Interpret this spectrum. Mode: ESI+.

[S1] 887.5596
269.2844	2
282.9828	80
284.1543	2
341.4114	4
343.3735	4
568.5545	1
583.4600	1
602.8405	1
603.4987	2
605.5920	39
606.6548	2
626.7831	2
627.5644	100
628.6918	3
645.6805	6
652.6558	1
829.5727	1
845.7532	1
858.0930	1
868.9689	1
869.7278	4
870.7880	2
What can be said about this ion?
A weak lead: PI 36:1, C45H85O13P, [M+Na]+. A better scan would help confirm this. tR 81.4 min.

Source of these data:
Source: Homo sapiens
Acquired on: LTQ Orbitrap Velos
Preparation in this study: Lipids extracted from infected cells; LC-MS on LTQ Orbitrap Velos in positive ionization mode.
Strain: 2B4
Material: cells
Method: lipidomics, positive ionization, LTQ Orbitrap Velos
Treatment: icSARS-CoV infection
Dose: MOI 5
Time: 12 h post-infection
Title: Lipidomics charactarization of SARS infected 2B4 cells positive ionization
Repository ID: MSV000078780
